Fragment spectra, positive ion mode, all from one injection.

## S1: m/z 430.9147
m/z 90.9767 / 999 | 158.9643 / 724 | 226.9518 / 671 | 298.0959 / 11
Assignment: Probably not a sample metabolite as such: salt cluster ion, C6H6O12Na7+. (p = 0.84). It comes off at 755 s.

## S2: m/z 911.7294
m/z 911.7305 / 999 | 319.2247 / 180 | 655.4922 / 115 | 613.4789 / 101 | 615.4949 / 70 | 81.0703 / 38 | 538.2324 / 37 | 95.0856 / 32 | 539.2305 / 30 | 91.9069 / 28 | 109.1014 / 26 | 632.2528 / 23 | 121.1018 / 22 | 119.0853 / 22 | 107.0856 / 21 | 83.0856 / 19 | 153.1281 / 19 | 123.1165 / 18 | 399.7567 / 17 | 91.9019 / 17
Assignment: Ion formula probably C55H100NaO8+. It comes off at 733 s.
Peak formulas, by exact mass: 911.7305: C55H100NaO8+ (precursor); 655.4922: C39H68NaO6+; 615.4949: C37H68NaO5+; 613.4789: C37H66NaO5+; 319.2247: C18H32NaO3+; 153.1281: C10H17O+; 123.1165: C9H15+; 121.1018: C9H13+; 119.0853: C9H11+; 109.1014: C8H13+; 107.0856: C8H11+; 95.0856: C7H11+; 83.0856: C6H11+; 81.0703: C6H9+

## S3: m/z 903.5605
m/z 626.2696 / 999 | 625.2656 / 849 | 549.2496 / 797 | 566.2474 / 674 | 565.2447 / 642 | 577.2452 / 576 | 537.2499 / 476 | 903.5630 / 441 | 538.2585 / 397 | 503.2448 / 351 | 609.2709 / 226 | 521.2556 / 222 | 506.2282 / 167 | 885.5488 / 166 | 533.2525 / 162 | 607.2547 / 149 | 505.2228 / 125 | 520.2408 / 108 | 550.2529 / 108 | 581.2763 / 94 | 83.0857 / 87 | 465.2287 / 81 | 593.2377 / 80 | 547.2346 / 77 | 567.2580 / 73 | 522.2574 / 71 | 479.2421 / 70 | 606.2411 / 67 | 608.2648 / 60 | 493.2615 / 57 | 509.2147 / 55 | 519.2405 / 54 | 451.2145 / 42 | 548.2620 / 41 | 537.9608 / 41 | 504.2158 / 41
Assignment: Ion C55H75N4O7+, likely [M+H]+ of C55H74N4O7; structure open. This scan alone may not settle the call. (p = 0.87). It comes off at 740 s.
Peak formulas, by exact mass: 903.5630: C55H75N4O7+ (precursor); 625.2656: C35H37N4O7+; 609.2709: C35H37N4O6+; 608.2648: C37H38NO7+; 607.2547: C35H35N4O6+; 593.2377: C34H33N4O6+; 581.2763: C34H37N4O5+; 577.2452: C34H33N4O5+; 565.2447: C33H33N4O5+; 549.2496: C33H33N4O4+; 547.2346: C33H31N4O4+; 538.2585: C34H36NO5+; 537.2499: C32H33N4O4+; 506.2282: C28H32N3O6+; 493.2615: C31H33N4O2+; 479.2421: C29H35O6+; 451.2145: C28H27N4O2+; 83.0857: C6H11+

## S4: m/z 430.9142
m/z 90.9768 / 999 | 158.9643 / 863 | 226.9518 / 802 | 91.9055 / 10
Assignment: Probably not a sample metabolite as such: salt cluster ion, C6H6O12Na7+. (p = 0.84). It comes off at 760 s.

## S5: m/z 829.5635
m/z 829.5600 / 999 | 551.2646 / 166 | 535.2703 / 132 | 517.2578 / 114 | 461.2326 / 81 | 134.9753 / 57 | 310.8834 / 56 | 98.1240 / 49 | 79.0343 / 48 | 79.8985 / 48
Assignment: Ion formula probably C53H73N4O4+. Another ion of the same compound would help confirm this. (p = 0.72). It comes off at 747 s.
Peak formulas, by exact mass: 829.5600: C53H73N4O4+ (precursor); 551.2646: C33H35N4O4+; 535.2703: C33H35N4O3+; 461.2326: C30H29N4O+

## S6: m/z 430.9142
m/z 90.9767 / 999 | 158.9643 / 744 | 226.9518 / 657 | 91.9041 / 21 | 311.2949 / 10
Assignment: Probably not a sample metabolite as such: salt cluster ion, C6H6O12Na7+. (p = 0.84). It comes off at 733 s.

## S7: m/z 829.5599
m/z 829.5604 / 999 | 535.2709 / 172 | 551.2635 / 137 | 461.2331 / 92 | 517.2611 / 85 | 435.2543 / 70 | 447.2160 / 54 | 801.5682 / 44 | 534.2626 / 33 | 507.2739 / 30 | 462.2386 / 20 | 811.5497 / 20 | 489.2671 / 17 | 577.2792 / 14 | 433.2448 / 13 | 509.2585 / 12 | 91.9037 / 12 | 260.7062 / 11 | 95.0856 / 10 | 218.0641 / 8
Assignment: Mass differences fit H2O to 811.5497. Low-mass fragments fit 95.0856 C7H11+. It comes off at 737 s.

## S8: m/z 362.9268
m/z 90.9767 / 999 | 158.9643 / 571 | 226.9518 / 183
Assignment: Reads as inorganic or metal-containing ion. (p = 0.80). It comes off at 731 s.

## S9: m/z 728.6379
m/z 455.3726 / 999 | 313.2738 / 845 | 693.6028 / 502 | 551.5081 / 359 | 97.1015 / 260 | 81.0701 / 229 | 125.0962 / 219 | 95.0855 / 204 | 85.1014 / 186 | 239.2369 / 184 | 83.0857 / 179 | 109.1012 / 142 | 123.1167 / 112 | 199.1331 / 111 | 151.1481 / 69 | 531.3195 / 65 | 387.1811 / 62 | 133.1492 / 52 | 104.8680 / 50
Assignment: Ion formula probably C43H86NO7+. It comes off at 742 s.
Peak formulas, by exact mass: 693.6028: C43H81O6+ (loss of H2O + NH3); 455.3726: C27H51O5+; 313.2738: C19H37O3+; 239.2369: C16H31O+; 199.1331: C11H19O3+; 151.1481: C11H19+; 125.0962: C8H13O+; 123.1167: C9H15+; 109.1012: C8H13+; 97.1015: C7H13+; 95.0855: C7H11+; 85.1014: C6H13+; 83.0857: C6H11+; 81.0701: C6H9+

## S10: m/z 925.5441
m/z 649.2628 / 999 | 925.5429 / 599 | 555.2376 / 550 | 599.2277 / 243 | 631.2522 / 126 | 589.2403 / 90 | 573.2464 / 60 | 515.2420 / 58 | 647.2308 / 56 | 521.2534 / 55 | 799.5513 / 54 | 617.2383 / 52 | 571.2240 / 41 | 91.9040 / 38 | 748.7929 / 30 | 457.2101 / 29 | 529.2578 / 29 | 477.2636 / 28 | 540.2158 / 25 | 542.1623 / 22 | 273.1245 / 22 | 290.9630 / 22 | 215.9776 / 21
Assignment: Ion C55H74N4NaO7+, likely [M+Na]+ of C55H74N4O7; structure open. Another ion of the same compound would help confirm this. (p = 0.83). It comes off at 738 s.
Peak formulas, by exact mass: 925.5429: C55H74N4NaO7+ (precursor); 649.2628: C35H38N4NaO7+; 631.2522: C35H36N4NaO6+; 599.2277: C34H32N4NaO5+; 589.2403: C33H34N4NaO5+; 573.2464: C33H34N4NaO4+; 571.2240: C36H31N2O5+

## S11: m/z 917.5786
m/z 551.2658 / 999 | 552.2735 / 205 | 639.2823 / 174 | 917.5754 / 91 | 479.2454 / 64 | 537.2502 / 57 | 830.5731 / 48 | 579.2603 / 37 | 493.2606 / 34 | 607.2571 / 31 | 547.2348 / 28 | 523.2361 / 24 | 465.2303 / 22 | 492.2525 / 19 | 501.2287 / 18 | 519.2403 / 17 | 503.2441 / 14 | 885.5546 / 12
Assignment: Ion formula probably C56H77N4O7+. (p = 0.68). It comes off at 758 s.
Ranked candidates for C56H76N4O7 [M+H]+: C=Cc1c(C)c2cc3nc(c4c5nc(cc6[nH]c(cc1[nH]2)c(C)c6CC)C(C)=C5C(=O)OC4(OC)C(=O)OC)C(CCC(=O)OCC=C(C)CCCC(C)CCCC(C)CCCC(C)C)C3C: 0.12; C=Cc1c2[nH]c(c1C)C=C1N=C(C(=C(O)C(=O)OC)C3=NC(=CC4=NC(=C2)C(C)=C4CC)C(C)=C3C(=O)OC)C(CCC(=O)OCC=C(C)CCCC(C)CCCC(C)CCCC(C)C)C1C: 0.06; not listed: 0.82
Peak formulas, by exact mass: 917.5754: C56H77N4O7+ (precursor); 830.5731: C55H76NO5+ (loss of CHN3O2); 639.2823: C36H39N4O7+; 551.2658: C33H35N4O4+; 537.2502: C32H33N4O4+

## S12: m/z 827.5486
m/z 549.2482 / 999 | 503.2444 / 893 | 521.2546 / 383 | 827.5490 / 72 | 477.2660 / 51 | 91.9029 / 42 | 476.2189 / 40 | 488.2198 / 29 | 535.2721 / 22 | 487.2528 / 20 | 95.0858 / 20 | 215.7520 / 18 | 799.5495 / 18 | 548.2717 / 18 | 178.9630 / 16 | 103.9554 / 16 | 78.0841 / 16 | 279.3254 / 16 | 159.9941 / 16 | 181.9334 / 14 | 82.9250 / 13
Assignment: Ion formula probably C53H71N4O4+. (p = 0.66). It comes off at 729 s.
Ranked candidates for C53H70N4O4 [M+H]+: C=Cc1c(C)c2cc3nc(c4c5[nH]c(cc6nc(cc1[nH]2)C(C)=C6CC)c(C)c5C(=O)C4=O)C(CCC(=O)OCC=C(C)CCCC(C)CCCC(C)CCCC(C)C)C3C (in silico): 0.08; C=Cc1c(C)c2cc3nc(c4c5[nH]c(cc6nc(cc1[nH]2)C(C=O)=C6CC)c(C)c5C(=O)C4)C(CCC(=O)OCC=C(C)CCCC(C)CCCC(C)CCCC(C)C)C3C (in silico): 0.07; not listed: 0.85
Peak formulas, by exact mass: 827.5490: C53H71N4O4+ (precursor); 549.2482: C33H33N4O4+; 521.2546: C32H33N4O3+; 503.2444: C32H31N4O2+; 477.2660: C31H33N4O+

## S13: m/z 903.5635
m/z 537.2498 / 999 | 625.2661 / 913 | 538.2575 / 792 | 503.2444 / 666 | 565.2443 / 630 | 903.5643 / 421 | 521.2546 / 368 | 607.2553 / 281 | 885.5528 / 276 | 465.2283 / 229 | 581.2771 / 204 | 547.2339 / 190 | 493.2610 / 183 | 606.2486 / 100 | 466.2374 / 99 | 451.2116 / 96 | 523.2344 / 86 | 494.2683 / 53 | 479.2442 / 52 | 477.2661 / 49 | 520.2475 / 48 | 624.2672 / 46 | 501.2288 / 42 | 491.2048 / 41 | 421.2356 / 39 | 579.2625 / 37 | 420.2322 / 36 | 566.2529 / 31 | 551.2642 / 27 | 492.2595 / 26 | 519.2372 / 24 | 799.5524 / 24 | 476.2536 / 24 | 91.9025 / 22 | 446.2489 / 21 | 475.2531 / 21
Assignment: Ion C55H75N4O7+, likely [M+H]+ of C55H74N4O7; structure open. (p = 0.73). It comes off at 732 s.
Ranked candidates for C55H74N4O7 [M+H]+: C=Cc1c(C)c2cc3nc(c4c5nc(cc6[nH]c(cc1[nH]2)c(C)c6CC)C(C)=C5C(=O)OC4(O)C(=O)OC)C(CCC(=O)OCC=C(C)CCCC(C)CCCC(C)CCCC(C)C)C3C: 0.42; not listed: 0.58
Peak formulas, by exact mass: 903.5643: C55H75N4O7+ (precursor); 885.5528: C55H73N4O6+ (loss of H2O); 625.2661: C35H37N4O7+; 607.2553: C35H35N4O6+; 606.2486: C37H36NO7+; 581.2771: C34H37N4O5+; 565.2443: C33H33N4O5+; 547.2339: C33H31N4O4+; 537.2498: C32H33N4O4+; 523.2344: C31H31N4O4+; 520.2475: C34H34NO4+; 494.2683: C33H36NO3+; 466.2374: C31H32NO3+

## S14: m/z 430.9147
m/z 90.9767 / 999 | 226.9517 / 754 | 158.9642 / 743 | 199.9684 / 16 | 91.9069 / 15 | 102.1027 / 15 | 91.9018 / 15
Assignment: Probably not a sample metabolite as such: salt cluster ion, C6H6O12Na7+. (p = 0.84). It comes off at 739 s.

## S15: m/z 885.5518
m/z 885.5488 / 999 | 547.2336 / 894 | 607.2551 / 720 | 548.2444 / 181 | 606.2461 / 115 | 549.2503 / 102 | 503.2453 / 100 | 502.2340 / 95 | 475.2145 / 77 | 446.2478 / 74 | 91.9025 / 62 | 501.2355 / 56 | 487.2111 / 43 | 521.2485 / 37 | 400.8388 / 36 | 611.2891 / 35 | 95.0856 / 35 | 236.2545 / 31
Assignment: Ion formula probably C55H73N4O6+. (p = 0.69). It comes off at 728 s.
Ranked candidates for C55H72N4O6 [M+H]+: Pheophytin-b, C=Cc1c(C)c2cc3nc(c4c5[nH]c(cc6nc(cc1[nH]2)C(C=O)=C6CC)c(C)c5C(=O)C4C(=O)OC)C(CCC(=O)OCC=C(C)CCCC(C)CCCC(C)CCCC(C)C)C3C: 0.49; not listed: 0.51
Peak formulas, by exact mass: 885.5488: C55H73N4O6+ (precursor); 607.2551: C35H35N4O6+; 606.2461: C35H34N4O6+•; 549.2503: C33H33N4O4+; 548.2444: C35H34NO5+; 547.2336: C33H31N4O4+; 521.2485: C38H33O2+; 502.2340: C29H32N3O5+; 475.2145: C30H27N4O2+; 446.2478: C32H32NO+

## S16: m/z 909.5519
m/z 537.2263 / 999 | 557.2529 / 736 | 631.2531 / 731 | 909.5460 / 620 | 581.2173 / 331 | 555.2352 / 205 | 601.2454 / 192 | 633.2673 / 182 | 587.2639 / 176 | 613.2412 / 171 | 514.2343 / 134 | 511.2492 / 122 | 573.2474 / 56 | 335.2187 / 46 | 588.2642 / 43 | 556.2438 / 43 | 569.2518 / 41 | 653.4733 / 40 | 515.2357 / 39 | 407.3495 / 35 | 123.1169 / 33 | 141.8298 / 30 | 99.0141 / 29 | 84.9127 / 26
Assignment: Ion formula probably C55H74N4NaO6+. This scan alone may not settle the call. (p = 0.73). It comes off at 761 s.
Peak formulas, by exact mass: 909.5460: C55H74N4NaO6+ (precursor); 633.2673: C35H38N4NaO6+; 613.2412: C35H34N4NaO5+; 581.2173: C34H30N4NaO4+; 573.2474: C33H34N4NaO4+; 569.2518: C34H34N4NaO3+

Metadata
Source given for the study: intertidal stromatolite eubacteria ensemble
Acquired on: Q Exactive
Preparation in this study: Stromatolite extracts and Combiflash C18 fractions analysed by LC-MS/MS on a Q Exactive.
Setting: intertidal pool
Study: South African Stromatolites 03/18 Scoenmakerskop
